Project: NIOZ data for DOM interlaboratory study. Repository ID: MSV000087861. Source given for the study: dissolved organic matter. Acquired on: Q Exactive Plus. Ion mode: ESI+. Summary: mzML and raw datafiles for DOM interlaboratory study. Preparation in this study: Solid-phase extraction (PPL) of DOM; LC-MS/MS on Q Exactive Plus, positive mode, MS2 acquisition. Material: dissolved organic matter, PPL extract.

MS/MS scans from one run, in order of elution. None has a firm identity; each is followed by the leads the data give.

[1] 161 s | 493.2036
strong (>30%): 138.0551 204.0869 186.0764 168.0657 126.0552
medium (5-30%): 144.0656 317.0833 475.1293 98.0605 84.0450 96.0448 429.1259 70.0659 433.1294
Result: Ion C20H33N2O12+, likely [M+H]+ of C20H32N2O12; structure open. Class: Organooxygen compounds.
Peak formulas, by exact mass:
- 70.0659: C4H8N+
- 84.0450: C4H6NO+
- 96.0448: C5H6NO+
- 98.0605: C5H8NO+
- 126.0552: C6H8NO2+
- 138.0551: C7H8NO2+
- 144.0656: C6H10NO3+
- 168.0657: C8H10NO3+
- 186.0764: C8H12NO4+
- 204.0869: C8H14NO5+
- 317.0833: C8H17N2O11+

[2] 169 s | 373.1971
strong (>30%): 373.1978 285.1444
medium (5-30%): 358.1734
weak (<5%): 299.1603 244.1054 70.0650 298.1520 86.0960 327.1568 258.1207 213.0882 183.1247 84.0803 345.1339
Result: Ion C17H29N2O7+, likely [M+H]+ of C17H28N2O7; structure open.

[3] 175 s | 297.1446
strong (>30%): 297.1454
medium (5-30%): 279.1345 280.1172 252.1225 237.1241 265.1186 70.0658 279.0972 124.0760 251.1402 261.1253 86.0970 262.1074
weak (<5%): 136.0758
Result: Ion C14H21N2O5+, likely [M+H]+ of C14H20N2O5; structure open.
Peak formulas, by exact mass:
- 70.0658: C4H8N+
- 86.0970: C5H12N+
- 124.0760: C7H10NO+
- 136.0758: C8H10NO+
- 237.1241: C12H17N2O3+
- 251.1402: C13H19N2O3+
- 262.1074: C14H16NO4+
- 265.1186: C13H17N2O4+
- 279.1345: C14H19N2O4+
- 297.1454: C14H21N2O5+ (precursor)
Candidates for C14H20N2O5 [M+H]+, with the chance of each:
- CC1(C)CC(=O)C(C=NC(CCC(N)=O)C(=O)O)=C(O)C1 0.11
- none of these 0.89

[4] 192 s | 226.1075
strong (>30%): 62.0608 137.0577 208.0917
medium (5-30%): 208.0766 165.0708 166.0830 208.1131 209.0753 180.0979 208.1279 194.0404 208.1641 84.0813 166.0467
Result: By mass alone: 84.0813 C5H10N+. No formula scored well. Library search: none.

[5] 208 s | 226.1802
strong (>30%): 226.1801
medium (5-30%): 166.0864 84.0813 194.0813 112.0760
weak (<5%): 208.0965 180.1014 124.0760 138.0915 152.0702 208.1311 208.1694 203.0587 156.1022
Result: Best ion formula, uncertain: C13H24NO2+. The call may need more than this one scan.

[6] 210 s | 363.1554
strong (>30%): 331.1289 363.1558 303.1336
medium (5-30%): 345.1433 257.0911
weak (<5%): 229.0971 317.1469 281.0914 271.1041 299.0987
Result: Ion C18H23N2O6+, likely [M+H]+ of C18H22N2O6; structure open.

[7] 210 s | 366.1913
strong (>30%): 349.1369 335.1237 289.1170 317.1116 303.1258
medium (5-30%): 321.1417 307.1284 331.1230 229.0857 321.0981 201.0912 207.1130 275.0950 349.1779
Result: Best ion formula, uncertain: C19H28NO6+. Much of the strong signal is not assigned to this ion.

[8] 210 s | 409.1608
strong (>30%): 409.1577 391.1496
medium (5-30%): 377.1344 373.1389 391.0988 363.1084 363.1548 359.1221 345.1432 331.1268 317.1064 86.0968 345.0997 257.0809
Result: By mass alone: 86.0968 C5H12N+. No formula scored well. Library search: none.

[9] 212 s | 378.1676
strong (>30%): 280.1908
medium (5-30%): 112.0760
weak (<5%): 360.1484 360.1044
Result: Losses from the precursor: H3PO4 to 280.1908. By mass alone: 112.0760 C6H10NO+. No formula scored well. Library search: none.

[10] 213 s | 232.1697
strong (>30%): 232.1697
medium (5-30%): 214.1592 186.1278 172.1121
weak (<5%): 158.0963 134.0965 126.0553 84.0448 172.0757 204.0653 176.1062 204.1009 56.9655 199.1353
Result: Ion C15H22NO+, likely [M+H]+ of C15H21NO; structure open.
Peak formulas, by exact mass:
- 84.0448: C4H6NO+
- 134.0965: C9H12N+
- 158.0963: C11H12N+
- 172.1121: C12H14N+
- 186.1278: C13H16N+
- 214.1592: C15H20N+
- 232.1697: C15H22NO+ (precursor)

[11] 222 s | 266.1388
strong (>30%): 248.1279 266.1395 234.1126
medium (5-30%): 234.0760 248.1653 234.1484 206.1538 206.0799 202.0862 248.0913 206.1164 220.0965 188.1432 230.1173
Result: Ion formula C14H20NO4+; adduct and structure open.

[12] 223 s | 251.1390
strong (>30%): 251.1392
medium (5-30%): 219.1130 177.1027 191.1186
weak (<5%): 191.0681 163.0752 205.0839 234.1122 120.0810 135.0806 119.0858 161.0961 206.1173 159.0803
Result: Ion C13H19N2O3+, likely [M+H]+ of C13H18N2O3; structure open.
Peak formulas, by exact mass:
- 119.0858: C9H11+
- 120.0810: C8H10N+
- 135.0806: C9H11O+
- 159.0803: C11H11O+
- 161.0961: C11H13O+
- 163.0752: C10H11O2+
- 177.1027: C10H13N2O+
- 191.1186: C11H15N2O+
- 206.1173: C12H16NO2+
- 219.1130: C12H15N2O2+
- 251.1392: C13H19N2O3+ (precursor)
Candidates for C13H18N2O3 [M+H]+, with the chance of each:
- Lacosamide, COCC(NC(C)=O)C(=O)NCc1ccccc1 0.12
- none of these 0.88

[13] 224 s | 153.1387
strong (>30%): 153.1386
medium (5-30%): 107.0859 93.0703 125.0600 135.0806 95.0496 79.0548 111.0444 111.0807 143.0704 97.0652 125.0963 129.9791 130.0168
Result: Best ion formula, uncertain: C9H17N2+.

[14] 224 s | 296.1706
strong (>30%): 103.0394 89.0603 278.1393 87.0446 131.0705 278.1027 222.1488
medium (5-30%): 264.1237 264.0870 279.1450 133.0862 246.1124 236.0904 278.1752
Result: Tentatively 1,4,7,10,13,16-hexaoxacyclooctadecan-2-one, O=C1COCCOCCOCCOCCOCCO1 (C12H22O7, [M+NH4]+). This scan alone may not settle the call.
Peak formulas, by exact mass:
- 87.0446: C4H7O2+
- 89.0603: C4H9O2+
- 103.0394: C4H7O3+
- 131.0705: C6H11O3+
- 133.0862: C6H13O3+
- 279.1450: C12H23O7+
Candidates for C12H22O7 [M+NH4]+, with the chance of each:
- 1,4,7,10,13,16-hexaoxacyclooctadecan-2-one, O=C1COCCOCCOCCOCCOCCO1 0.60
- none of these 0.40

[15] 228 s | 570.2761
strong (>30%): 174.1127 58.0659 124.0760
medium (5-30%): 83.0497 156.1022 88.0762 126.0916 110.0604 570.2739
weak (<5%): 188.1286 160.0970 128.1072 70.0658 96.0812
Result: Best ion formula, uncertain: C24H44NO14+.
Peak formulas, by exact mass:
- 58.0659: C3H8N+
- 70.0658: C4H8N+
- 83.0497: C5H7O+
- 88.0762: C4H10NO+
- 110.0604: C6H8NO+
- 124.0760: C7H10NO+
- 126.0916: C7H12NO+
- 128.1072: C7H14NO+
- 156.1022: C8H14NO2+
- 160.0970: C7H14NO3+
- 174.1127: C8H16NO3+
- 188.1286: C9H18NO3+
- 570.2739: C24H44NO14+ (precursor)

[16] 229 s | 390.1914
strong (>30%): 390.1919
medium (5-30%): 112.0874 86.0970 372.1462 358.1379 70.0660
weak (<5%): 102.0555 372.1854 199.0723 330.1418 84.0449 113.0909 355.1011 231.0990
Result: By mass alone: 112.0874 C5H10N3+, 102.0555 C4H8NO2+, 86.0970 C5H12N+, 84.0449 C4H6NO+. No formula scored well. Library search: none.

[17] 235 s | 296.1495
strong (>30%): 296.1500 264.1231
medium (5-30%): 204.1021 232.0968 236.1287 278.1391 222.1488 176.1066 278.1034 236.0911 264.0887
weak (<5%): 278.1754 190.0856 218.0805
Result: Ion C15H22NO5+, likely [M+H]+ of C15H21NO5; structure open.
Peak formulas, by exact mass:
- 176.1066: C11H14NO+
- 204.1021: C12H14NO2+
- 222.1488: C13H20NO2+
- 232.0968: C13H14NO3+
- 236.1287: C13H18NO3+
- 264.1231: C14H18NO4+
- 278.1391: C15H20NO4+
- 296.1500: C15H22NO5+ (precursor)

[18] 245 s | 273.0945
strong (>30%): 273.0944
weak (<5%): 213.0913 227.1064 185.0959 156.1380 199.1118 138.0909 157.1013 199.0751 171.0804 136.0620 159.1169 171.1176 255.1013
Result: By mass alone: 171.1176 C13H15+, 159.1169 C12H15+, 157.1013 C12H13+, 136.0620 C5H6N5+. No formula scored well. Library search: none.

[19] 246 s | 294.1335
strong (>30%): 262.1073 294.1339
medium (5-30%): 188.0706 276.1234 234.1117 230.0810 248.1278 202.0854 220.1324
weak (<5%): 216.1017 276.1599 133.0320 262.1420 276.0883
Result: Ion C15H20NO5+, likely [M+H]+ of C15H19NO5; structure open.
Peak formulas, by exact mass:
- 188.0706: C11H10NO2+
- 216.1017: C13H14NO2+
- 230.0810: C13H12NO3+
- 262.1073: C14H16NO4+
- 276.1234: C15H18NO4+
- 294.1339: C15H20NO5+ (precursor)

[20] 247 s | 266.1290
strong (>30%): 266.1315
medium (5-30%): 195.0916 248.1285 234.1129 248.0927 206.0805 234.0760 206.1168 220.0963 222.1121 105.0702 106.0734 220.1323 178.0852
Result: By mass alone: 105.0702 C8H9+. No formula scored well. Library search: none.

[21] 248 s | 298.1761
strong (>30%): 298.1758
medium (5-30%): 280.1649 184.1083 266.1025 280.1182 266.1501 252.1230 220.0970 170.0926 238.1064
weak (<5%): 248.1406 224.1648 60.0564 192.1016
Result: Best ion formula, uncertain: C14H24N3O4+.
Peak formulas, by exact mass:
- 170.0926: C7H12N3O2+
- 184.1083: C8H14N3O2+
- 192.1016: C11H14NO2+
- 220.0970: C12H14NO3+
- 224.1648: C13H22NO2+
- 248.1406: C13H18N3O2+
- 252.1230: C13H18NO4+
- 266.1501: C13H20N3O3+
- 298.1758: C14H24N3O4+ (precursor)

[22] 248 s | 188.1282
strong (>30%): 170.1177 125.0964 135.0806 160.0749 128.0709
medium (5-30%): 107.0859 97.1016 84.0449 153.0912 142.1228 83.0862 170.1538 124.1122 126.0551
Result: Ion C9H18NO3+, likely [M+H]+ of C9H17NO3; structure open. Class: Fatty Acyls. This scan alone may not settle the call.
Peak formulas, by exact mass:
- 83.0862: C6H11+
- 84.0449: C4H6NO+
- 97.1016: C7H13+
- 107.0859: C8H11+
- 124.1122: C8H14N+
- 125.0964: C8H13O+
- 126.0551: C6H8NO2+
- 128.0709: C6H10NO2+
- 135.0806: C9H11O+
- 142.1228: C8H16NO+
- 153.0912: C9H13O2+
- 170.1177: C9H16NO2+
Candidates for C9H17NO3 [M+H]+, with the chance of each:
- 9-amino-9-oxononanoic acid, NC(=O)CCCCCCCC(=O)O 0.47
- 8-amino-7-oxononanoic acid, CC(N)C(=O)CCCCCC(=O)O 0.06
- 8-amino-2-methyl-8-oxooctanoic acid, CC(CCCCCC(N)=O)C(=O)O 0.04
- none of these 0.43

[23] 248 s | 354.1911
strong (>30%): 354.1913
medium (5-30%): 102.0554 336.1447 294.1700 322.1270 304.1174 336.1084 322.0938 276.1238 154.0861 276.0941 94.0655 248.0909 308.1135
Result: Best ion formula, uncertain: C18H28NO6+. The call may need more than this one scan.

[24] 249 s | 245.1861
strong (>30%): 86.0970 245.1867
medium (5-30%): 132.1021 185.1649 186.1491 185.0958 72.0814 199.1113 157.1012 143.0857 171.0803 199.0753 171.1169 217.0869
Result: Ion C12H25N2O3+, likely [M+H]+ of C12H24N2O3; structure open. Class: Carboxylic acids and derivatives.
Peak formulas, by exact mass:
- 72.0814: C4H10N+
- 86.0970: C5H12N+
- 132.1021: C6H14NO2+
- 185.1649: C10H21N2O+
- 186.1491: C10H20NO2+
- 245.1867: C12H25N2O3+ (precursor)

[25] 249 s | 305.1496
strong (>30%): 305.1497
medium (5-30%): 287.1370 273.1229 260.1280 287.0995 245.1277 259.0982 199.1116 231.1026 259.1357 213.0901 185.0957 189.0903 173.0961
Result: Losses from the precursor: CH3NO to 260.1280. No formula scored well. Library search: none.

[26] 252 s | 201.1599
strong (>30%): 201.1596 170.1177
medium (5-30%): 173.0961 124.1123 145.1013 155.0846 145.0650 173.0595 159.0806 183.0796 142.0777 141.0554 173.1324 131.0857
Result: Best ion formula, uncertain: C10H21N2O2+.

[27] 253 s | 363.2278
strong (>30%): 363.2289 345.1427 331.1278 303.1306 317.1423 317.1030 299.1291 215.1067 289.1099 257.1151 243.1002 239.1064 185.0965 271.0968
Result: No formula scored well. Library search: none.

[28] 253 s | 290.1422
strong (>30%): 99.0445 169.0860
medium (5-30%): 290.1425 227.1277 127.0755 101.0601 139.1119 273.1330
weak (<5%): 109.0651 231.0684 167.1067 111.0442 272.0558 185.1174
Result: Best ion formula, uncertain: C13H24NO4S+.
Peak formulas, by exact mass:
- 99.0445: C5H7O2+
- 101.0601: C5H9O2+
- 109.0651: C7H9O+
- 111.0442: C6H7O2+
- 127.0755: C7H11O2+
- 139.1119: C9H15O+
- 167.1067: C10H15O2+
- 169.0860: C9H13O3+
- 227.1277: C12H19O4+
- 231.0684: C10H15O4S+
- 290.1425: C13H24NO4S+ (precursor)

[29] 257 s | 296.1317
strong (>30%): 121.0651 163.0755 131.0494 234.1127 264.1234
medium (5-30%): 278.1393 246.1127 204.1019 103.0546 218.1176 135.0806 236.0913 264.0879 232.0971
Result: Ranked ion formulas (unconfirmed): C15H22NO3S+ (63% of fragment height). The first would be C15H21NO3S as [M+H]+. Assuming C15H22NO3S+: fragments: 246.1127 C14H16NO3+, 234.1127 C13H16NO3+, 232.0971 C13H14NO3+, 218.1176 C13H16NO2+, 204.1019 C12H14NO2+, 163.0755 C10H11O2+, 135.0806 C9H11O+, 131.0494 C9H7O+, 121.0651 C8H9O+, 103.0546 C8H7+. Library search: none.
